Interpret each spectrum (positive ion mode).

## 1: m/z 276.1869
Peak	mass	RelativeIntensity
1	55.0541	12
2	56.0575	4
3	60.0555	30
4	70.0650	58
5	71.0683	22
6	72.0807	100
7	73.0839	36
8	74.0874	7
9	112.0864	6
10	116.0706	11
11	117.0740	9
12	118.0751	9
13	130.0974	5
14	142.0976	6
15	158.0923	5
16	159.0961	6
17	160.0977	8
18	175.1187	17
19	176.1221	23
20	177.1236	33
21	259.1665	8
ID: Small ions: 142.0976 C6H12N3O+, 72.0807 C4H10N+, 70.0650 C4H8N+, 55.0541 C4H7+. No confident formula. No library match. The spectrum may be mixed. Observed at 12.3 min. Energy setting: 50.

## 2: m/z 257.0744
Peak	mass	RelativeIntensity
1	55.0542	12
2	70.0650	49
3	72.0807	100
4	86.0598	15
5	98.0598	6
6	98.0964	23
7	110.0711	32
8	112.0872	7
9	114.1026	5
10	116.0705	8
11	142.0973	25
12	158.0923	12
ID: Small ions: 116.0705 C5H10NO2+, 110.0711 C5H8N3+, 98.0598 C5H8NO+, 86.0598 C4H8NO+, 72.0807 C4H10N+, 70.0650 C4H8N+, 55.0542 C4H7+. No confident formula. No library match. The spectrum may be mixed. Observed at 12.3 min. Energy setting: 50.

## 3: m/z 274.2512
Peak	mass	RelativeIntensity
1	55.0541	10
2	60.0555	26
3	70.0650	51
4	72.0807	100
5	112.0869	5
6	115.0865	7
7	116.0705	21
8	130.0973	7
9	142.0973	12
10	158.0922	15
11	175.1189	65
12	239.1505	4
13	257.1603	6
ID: Small ions: 72.0807 C4H10N+, 70.0650 C4H8N+, 55.0541 C4H7+. No confident formula. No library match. The spectrum may be mixed. Observed at 12.3 min. Energy setting: 50.

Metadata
Mass spectrometer: Thermo Orbitrap Exploris 240
This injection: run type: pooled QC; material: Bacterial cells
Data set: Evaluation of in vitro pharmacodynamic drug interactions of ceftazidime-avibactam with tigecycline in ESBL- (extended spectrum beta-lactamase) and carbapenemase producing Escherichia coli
